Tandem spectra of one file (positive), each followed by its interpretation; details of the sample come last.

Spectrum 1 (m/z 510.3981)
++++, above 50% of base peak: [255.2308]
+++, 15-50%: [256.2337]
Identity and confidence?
[M+NH4]+ of C26H52O8; a weak lead is CCCCCCCCCCCCCC(=O)OCCOCCOCCOCCOCCOCCO or something close to it. Class: Fatty Acyls. Confidence 0.60. Retention time: 5.2 min.
Structure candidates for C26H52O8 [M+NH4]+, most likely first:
- 60% CCCCCCCCCCCCCC(=O)OCCOCCOCCOCCOCCOCCO
- 40% not listed
Peak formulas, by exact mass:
- 255.2308 C16H31O2+

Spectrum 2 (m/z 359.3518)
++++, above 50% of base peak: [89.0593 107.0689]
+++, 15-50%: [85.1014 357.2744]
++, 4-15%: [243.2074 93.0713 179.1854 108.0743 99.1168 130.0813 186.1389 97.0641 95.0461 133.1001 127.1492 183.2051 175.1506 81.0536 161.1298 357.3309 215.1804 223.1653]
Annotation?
Ion C22H47O3+, likely [M+H]+ of C22H46O3; structure open. A better scan would help confirm this. Confidence 0.91. Retention time: 7.5 min.
Structure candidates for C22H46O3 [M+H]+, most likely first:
- 44% 2-(2-octadecoxyethoxy)ethanol, CCCCCCCCCCCCCCCCCCOCCOCCO
- 5% 2-[2-(16-methylheptadecoxy)ethoxy]ethanol, CC(C)CCCCCCCCCCCCCCCOCCOCCO
- 51% not listed
Peak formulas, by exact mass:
- 85.1014 C6H13+
- 97.0641 C6H9O+
- 99.1168 C7H15+

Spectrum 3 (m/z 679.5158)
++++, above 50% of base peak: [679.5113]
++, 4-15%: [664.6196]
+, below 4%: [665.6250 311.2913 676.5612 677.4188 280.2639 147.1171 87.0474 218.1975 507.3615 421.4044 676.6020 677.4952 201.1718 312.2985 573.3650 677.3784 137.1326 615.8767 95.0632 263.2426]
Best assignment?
Formula: undetermined. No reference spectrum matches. Retention time: 8.4 min.

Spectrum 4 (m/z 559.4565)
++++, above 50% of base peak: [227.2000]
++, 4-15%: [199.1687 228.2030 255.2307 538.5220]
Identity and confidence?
Tentative composition C32H63O7+. Confidence 0.51. Retention time: 8.1 min.
Structure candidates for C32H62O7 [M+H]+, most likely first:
- 43% CCCCCCCCCCCC(=O)OCCOCCOCCOCCOC(=O)CCCCCCCCCCC
- 57% not listed
Peak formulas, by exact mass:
- 199.1687 C12H23O2+
- 227.2000 C14H27O2+
- 255.2307 C16H31O2+

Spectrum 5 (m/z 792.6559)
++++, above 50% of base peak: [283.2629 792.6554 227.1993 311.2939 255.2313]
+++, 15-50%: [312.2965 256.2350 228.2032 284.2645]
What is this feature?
[M+NH4]+ of C44H86O10; a weak lead is CCCCCCCCCCCCCCCCCC(=O)OCCOCCOCCOCCOCCOCCOCCOC(=O)CCCCCCCCCCC or something close to it. Class: Glycerolipids. Confidence 0.58. Retention time: 9.0 min.
Structure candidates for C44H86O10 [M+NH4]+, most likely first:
- 58% CCCCCCCCCCCCCCCCCC(=O)OCCOCCOCCOCCOCCOCCOCCOC(=O)CCCCCCCCCCC
- 42% not listed
Peak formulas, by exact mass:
- 227.1993 C14H27O2+
- 255.2313 C16H31O2+
- 283.2629 C18H35O2+
- 311.2939 C20H39O2+
- 792.6554 C44H90NO10+ (precursor)

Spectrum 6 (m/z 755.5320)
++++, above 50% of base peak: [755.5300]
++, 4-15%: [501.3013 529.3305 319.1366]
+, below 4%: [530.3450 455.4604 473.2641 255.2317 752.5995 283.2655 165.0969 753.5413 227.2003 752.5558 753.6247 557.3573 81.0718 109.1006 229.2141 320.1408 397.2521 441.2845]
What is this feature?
Formula: undetermined. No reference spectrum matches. Retention time: 8.0 min.

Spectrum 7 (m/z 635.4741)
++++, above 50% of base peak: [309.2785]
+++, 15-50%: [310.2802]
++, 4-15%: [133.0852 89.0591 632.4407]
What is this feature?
[M+H]+ of C34H66O10; a weak lead is CCCCCCCCC=CCCCCCCCC(=O)OCCOCCOCCOCCOCCOCCOCCOCCO or something close to it. Class: Fatty Acyls. Confidence 0.53. Retention time: 5.8 min.
Structure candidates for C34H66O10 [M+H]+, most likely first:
- 38% CCCCCCCCC=CCCCCCCCC(=O)OCCOCCOCCOCCOCCOCCOCCOCCO
- 62% not listed
Peak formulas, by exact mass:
- 309.2785 C20H37O2+

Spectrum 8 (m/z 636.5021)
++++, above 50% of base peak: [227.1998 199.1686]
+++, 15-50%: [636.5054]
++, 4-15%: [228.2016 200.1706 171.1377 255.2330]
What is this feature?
[M+NH4]+ of C34H66O9; a weak lead is CCCCCCCCCCCC(=O)OCCOCCOCCOCCOCCOCCOC(=O)CCCCCCCCC or something close to it. Confidence 0.54. Retention time: 7.2 min.
Structure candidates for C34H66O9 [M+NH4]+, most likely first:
- 54% CCCCCCCCCCCC(=O)OCCOCCOCCOCCOCCOCCOC(=O)CCCCCCCCC
- 46% not listed
Peak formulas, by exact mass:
- 171.1377 C10H19O2+
- 199.1686 C12H23O2+
- 227.1998 C14H27O2+
- 636.5054 C34H70NO9+ (precursor)

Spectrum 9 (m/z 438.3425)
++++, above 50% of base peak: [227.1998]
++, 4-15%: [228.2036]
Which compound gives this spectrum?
Likely CCCCCCCCCCCC(=O)OCCOCCOCCOCCOCCO or a close isomer (C22H44O7, [M+NH4]+). Class: Fatty Acyls. Confidence 0.75. Retention time: 4.6 min.
Structure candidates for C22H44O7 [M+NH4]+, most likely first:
- 75% CCCCCCCCCCCC(=O)OCCOCCOCCOCCOCCO
- 25% not listed
Peak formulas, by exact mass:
- 227.1998 C14H27O2+

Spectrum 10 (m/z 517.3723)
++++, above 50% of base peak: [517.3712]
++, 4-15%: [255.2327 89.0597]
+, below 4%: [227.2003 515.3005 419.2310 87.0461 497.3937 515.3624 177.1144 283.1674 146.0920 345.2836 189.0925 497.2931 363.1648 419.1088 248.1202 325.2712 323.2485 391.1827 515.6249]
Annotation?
Formula: undetermined. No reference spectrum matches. Retention time: 4.8 min.

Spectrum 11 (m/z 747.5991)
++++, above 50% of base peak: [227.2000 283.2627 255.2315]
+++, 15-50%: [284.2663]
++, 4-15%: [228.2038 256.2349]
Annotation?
Likely CCCCCCCCCCCCCCCC(=O)OCCOCCOCCOCCOCCOCCOCCOC(=O)CCCCCCCCCCC or a close isomer (C42H82O10, [M+H]+). Confidence 0.72. Retention time: 8.5 min.
Peak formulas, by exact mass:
- 227.2000 C14H27O2+
- 255.2315 C16H31O2+
- 283.2627 C18H35O2+

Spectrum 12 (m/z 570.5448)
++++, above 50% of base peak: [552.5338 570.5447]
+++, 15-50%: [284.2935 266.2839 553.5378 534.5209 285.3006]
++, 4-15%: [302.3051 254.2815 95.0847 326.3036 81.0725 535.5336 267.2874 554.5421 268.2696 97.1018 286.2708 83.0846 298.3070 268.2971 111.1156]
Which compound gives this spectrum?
Tentatively the lipid Cer 35:0;O3 (C35H71NO4, [M+H]+). Confidence 0.51. Retention time: 8.5 min.
Peak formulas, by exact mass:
- 83.0846 C6H11+
- 95.0847 C7H11+
- 97.1018 C7H13+
- 266.2839 C18H36N+
- 284.2935 C18H38NO+
- 302.3051 C18H40NO2+
- 326.3036 C20H40NO2+
- 534.5209 C35H68NO2+ (loss of 2 H2O)
- 552.5338 C35H70NO3+ (loss of H2O)
- 570.5447 C35H72NO4+ (precursor)

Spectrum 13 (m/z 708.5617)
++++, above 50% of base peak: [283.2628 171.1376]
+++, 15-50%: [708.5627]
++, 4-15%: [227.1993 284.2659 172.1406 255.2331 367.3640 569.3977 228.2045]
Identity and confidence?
Ion C38H78NO10+, likely [M+NH4]+ of C38H74O10; structure open. Confidence 0.80. Retention time: 7.6 min.
Structure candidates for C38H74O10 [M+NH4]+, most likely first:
- 30% CCCCCCCCCCCC(=O)OCCOCCOCCOCCOCCOCCOCCOC(=O)CCCCCCCCCCC
- 27% CCCCCCCCCCCCCCCC(=O)OCCOCCOCCOCCOCCOCCOCCOC(=O)CCCCCCC
- 43% not listed
Peak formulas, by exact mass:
- 171.1376 C10H19O2+
- 227.1993 C14H27O2+
- 283.2628 C18H35O2+
- 708.5627 C38H78NO10+ (precursor)

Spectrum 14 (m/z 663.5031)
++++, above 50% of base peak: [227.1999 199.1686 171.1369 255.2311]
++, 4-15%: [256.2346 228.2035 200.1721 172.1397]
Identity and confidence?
Tentative composition C36H71O10+. Another ion of the same compound would help confirm this. Confidence 0.83. Retention time: 7.1 min.
Peak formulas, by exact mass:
- 171.1369 C10H19O2+
- 199.1686 C12H23O2+
- 227.1999 C14H27O2+
- 255.2311 C16H31O2+

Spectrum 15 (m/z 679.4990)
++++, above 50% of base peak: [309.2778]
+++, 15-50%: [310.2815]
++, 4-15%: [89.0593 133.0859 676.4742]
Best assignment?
[M+H]+ of C36H70O11; a weak lead is CCCCCCCCC=CCCCCCCCC(=O)OCCOCCOCCOCCOCCOCCOCCOCCOCCO or something close to it. Confidence 0.58. Retention time: 5.8 min.
Peak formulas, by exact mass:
- 89.0593 C4H9O2+
- 133.0859 C6H13O3+
- 309.2778 C20H37O2+

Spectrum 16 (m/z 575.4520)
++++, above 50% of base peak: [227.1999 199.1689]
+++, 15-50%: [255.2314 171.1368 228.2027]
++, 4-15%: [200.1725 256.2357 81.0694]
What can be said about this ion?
Likely CCCCCCCCCCCC(=O)OCCOCCOCCOCCOCCOC(=O)CCCCCCCCC or a close isomer (C32H62O8, [M+H]+). Class: Glycerolipids. Confidence 0.71. Retention time: 7.4 min.
Structure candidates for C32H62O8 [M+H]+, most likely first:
- 71% CCCCCCCCCCCC(=O)OCCOCCOCCOCCOCCOC(=O)CCCCCCCCC
- 29% not listed
Peak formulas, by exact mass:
- 81.0694 C6H9+
- 171.1368 C10H19O2+
- 199.1689 C12H23O2+
- 227.1999 C14H27O2+
- 255.2314 C16H31O2+

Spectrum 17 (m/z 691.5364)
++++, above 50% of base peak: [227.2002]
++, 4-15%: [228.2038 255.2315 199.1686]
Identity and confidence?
Tentative composition C38H75O10+. Another ion of the same compound would help confirm this. Confidence 0.77. Retention time: 7.6 min.
Peak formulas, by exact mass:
- 199.1686 C12H23O2+
- 227.2002 C14H27O2+
- 255.2315 C16H31O2+

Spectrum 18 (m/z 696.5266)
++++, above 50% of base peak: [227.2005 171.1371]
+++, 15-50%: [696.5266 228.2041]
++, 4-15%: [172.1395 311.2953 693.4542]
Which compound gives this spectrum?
[M+NH4]+ of C36H70O11; a weak lead is CCCCCCCCCCCC(=O)OCCOCCOCCOCCOCCOCCOCCOCCOC(=O)CCCCCCC or something close to it. Class: Fatty Acyls. Confidence 0.57. Retention time: 6.4 min.
Structure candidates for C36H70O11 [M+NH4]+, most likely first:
- 57% CCCCCCCCCCCC(=O)OCCOCCOCCOCCOCCOCCOCCOCCOC(=O)CCCCCCC
- 13% CCCCCCCCCCCC(=O)OCCOCCOCCOCCOCCOCCOCCOCCOC(=O)C(CC)CCCC
- 30% not listed
Peak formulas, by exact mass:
- 171.1371 C10H19O2+
- 227.2005 C14H27O2+
- 311.2953 C20H39O2+
- 696.5266 C36H74NO11+ (precursor)

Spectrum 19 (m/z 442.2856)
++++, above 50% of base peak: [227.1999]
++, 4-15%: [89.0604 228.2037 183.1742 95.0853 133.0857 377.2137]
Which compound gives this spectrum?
Formula: undetermined. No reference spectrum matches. Retention time: 4.3 min.

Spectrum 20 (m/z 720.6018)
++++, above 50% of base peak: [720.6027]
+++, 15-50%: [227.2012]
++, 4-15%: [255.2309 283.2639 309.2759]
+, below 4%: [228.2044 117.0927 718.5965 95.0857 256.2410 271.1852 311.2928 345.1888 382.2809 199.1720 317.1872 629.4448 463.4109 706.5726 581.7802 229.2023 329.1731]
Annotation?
Formula: undetermined. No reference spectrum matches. Retention time: 8.2 min.

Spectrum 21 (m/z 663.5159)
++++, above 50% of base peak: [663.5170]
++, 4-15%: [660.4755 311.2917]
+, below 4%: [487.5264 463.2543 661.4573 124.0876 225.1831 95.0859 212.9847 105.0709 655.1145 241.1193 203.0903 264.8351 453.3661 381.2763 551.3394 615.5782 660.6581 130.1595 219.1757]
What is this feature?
Formula: undetermined. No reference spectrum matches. Retention time: 9.1 min.

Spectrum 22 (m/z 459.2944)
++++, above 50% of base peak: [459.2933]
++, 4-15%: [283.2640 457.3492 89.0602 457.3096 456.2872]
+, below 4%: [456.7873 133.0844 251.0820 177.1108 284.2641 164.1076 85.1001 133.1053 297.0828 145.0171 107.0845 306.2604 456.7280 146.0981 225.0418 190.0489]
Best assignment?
Formula: undetermined. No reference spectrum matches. Retention time: 5.4 min.

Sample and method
Organism or sample type: Homo sapiens
MS platform: maXis
Preparation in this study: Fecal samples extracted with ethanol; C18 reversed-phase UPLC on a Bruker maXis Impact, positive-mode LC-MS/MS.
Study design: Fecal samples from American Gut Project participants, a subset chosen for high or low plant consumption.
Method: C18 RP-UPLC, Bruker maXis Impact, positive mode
Extract: ethanol
Material: feces
Project: AGP high/low plant consumption subset
Keywords: fecal, human
